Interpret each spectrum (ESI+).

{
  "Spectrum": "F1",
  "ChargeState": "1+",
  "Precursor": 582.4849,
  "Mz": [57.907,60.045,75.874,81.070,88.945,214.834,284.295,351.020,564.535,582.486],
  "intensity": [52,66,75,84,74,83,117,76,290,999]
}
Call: Composition C36H65NNaO3+; not identified further. Another ion of the same compound would help confirm this. RT 582 s.

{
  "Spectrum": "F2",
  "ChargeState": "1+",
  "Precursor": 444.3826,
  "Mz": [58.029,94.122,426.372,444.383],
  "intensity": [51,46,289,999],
  "ann": ["C2H4NO+","","C29H48NO+ loss of H2O","C29H50NO2+ (precursor)"]
}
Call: Best ion formula, uncertain: C29H50NO2+. Confidence 0.84. RT 608 s.

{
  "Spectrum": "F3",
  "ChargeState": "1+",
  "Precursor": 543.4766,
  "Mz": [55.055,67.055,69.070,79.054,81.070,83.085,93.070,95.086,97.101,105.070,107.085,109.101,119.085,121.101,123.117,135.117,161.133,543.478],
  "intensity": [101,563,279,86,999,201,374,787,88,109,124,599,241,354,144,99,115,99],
  "ann": ["C4H7+","C5H7+","C5H9+","C6H7+","C6H9+","C6H11+","C7H9+","C7H11+","C7H13+","C8H9+","C8H11+","C8H13+","C9H11+","C9H13+","C9H15+","C10H15+","C12H17+","C36H63O3+ (precursor)"]
}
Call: Composition C36H63O3+; not identified further. Confidence 0.97. RT 611 s.
Candidates, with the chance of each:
  CCCCCC=CCC=CCCCCCCCC(=O)OC(=O)CCCCCCCC=CCC=CCCCCC as [M+H]+ 0.06
  CCCCCCC1C=CC(CCCCCCCC(=O)O)C(C=CCCCCCCCC(=O)O)C1CCCCCC as [M+H-H2O]+ 0.04
  other 0.90

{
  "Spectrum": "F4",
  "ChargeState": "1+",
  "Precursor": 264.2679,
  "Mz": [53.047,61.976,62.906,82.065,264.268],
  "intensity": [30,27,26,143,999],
  "ann": ["","","","C5H8N+","C18H34N+ (precursor)"]
}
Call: C18H34N+; most likely C18H33N as [M+H]+. No structure assigned. Confidence 0.73. RT 601 s.

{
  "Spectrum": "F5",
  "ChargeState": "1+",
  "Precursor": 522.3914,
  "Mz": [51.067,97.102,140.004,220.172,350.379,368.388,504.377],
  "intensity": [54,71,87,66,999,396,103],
  "ann": ["","C7H13+","","","C24H48N+","C24H50NO+",""]
}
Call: A weak lead: LPE O-22:1, C27H56NO6P, [M+H]+. Confidence 0.88. RT 503 s.

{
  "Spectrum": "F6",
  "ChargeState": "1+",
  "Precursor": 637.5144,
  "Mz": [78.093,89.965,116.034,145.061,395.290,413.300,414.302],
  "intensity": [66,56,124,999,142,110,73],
  "ann": ["","","C4H6NO3+","C5H9N2O3+","C22H39N2O4+","C22H41N2O5+",""]
}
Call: Best ion formula, uncertain: C37H69N2O6+. Another ion of the same compound would help confirm this. Confidence 0.74. RT 593 s.

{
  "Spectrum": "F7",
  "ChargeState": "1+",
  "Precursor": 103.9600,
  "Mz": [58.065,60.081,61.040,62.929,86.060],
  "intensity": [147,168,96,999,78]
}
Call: Unknown. RT 704 s.

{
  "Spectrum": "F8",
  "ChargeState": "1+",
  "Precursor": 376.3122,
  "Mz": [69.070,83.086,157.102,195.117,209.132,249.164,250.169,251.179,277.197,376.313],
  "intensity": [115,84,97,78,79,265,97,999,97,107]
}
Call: Low-mass fragments fit 157.102 C12H13+, 83.086 C6H11+, 69.070 C5H9+. RT 572 s.

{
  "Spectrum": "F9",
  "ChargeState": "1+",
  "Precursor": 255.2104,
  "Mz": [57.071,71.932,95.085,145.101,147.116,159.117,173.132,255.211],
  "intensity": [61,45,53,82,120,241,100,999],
  "ann": ["C4H9+","","C7H11+","C11H13+","C11H15+","C12H15+ loss of C7H12","C13H17+ loss of C6H10","C19H27+ (precursor)"]
}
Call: Best ion formula, uncertain: C19H27+. The call may need more than this one scan. Confidence 0.79. RT 526 s.

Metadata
Species: Homo sapiens
Acquired on: Q Exactive
Preparation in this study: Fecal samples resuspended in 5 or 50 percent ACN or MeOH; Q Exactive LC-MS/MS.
Extract: 5% acetonitrile
Material: feces
Dataset: Fecal characterization test dataset
